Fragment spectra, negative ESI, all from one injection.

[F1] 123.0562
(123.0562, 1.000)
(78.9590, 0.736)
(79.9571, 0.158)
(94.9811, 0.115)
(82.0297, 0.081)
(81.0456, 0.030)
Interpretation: C6H7N2O-; most likely C6H8N2O as [M-H]-. No structure assigned. The spectrum may be mixed. Elutes at 4.9 min. Collision energy 40.

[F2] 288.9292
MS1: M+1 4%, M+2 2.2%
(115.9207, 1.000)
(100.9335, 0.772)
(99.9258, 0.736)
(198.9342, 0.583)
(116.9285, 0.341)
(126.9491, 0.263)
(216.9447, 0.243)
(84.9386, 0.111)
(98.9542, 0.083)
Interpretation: Likely inorganic or metal-containing ion. Confidence 0.80. Elutes at 4.9 min. Collision energy 40.

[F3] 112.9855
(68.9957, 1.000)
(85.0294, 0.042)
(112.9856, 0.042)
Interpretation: [M-H]- of C2HF3O2; a weak lead is Trifluoroacetic acid, O=C(O)C(F)(F)F or something close to it. Class: Carboxylic acids and derivatives. Confidence 0.52. Elutes at 4.9 min. Collision energy 40.
Assigned peaks: 68.9957 CF3- loss of CO2; 112.9856 C2F3O2- (precursor)
Chance of each structure for C2HF3O2 [M-H]-: Trifluoroacetic acid, O=C(O)C(F)(F)F 49%; something else 51%

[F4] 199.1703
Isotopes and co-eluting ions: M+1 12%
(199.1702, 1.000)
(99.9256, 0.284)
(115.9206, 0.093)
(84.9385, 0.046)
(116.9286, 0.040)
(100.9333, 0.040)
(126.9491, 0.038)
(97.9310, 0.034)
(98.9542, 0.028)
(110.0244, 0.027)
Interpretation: Ion formula C12H23O2-; adduct and structure open. Elutes at 4.9 min. Collision energy 40.

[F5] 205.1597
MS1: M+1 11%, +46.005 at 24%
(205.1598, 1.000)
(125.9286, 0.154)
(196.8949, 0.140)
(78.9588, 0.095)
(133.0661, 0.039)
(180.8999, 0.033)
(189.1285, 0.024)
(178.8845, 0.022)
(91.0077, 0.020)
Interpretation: Tentative composition C14H21O-. This spectrum alone may not be enough to confirm it. Elutes at 4.9 min. Collision energy 40.

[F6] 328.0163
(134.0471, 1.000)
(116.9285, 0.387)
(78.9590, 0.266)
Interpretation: Likely inorganic or metal-containing ion. This scan alone may not settle the call. Confidence 0.78. The spectrum may be mixed. Elutes at 4.9 min. Collision energy 40.

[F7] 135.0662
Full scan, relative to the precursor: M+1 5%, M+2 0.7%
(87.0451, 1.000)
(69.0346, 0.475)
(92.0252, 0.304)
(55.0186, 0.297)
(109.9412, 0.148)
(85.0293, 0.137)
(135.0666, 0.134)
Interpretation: C5H11O4-; most likely C5H12O4 as [M-H]-. No structure assigned. Confidence 0.74. Elutes at 4.9 min. Collision energy 40.
Assigned peaks: 55.0186 C3H3O- loss of C2H8O3; 69.0346 C4H5O- loss of CH6O3; 85.0293 C4H5O2- loss of CH6O2; 87.0451 C4H7O2- loss of CH4O2; 135.0666 C5H11O4- (precursor)
Chance of each structure for C5H12O4 [M-H]-: Pentaerythritol, OCC(CO)(CO)CO 43%; 2-(hydroxymethyl)-2-methylpropane-1,1,3-triol, CC(CO)(CO)C(O)O 11%; 3-(hydroxymethyl)butane-1,2,4-triol, OCC(O)C(CO)CO 7%; 2-Deoxy-erythro-pentitol, OCCC(O)C(O)CO 4%; 2-(hydroxymethyl)butane-1,2,3-triol, CC(O)C(O)(CO)CO (in silico) 3%; something else 32%

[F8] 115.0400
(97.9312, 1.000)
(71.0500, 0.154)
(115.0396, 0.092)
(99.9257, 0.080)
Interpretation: Ion formula C5H7O3-; adduct and structure open. The spectrum may be mixed. Elutes at 4.9 min. Collision energy 40.

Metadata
Mass spectrometer: Thermo Q Exactive HF-X Orbitrap
Run details: method: data-dependent MS/MS, negative mode; run type: pooled QC; material: Brain; chromatography: HILIC; SeQuant ZIC- pHILIC (150 x 2.1mm,5um)
Data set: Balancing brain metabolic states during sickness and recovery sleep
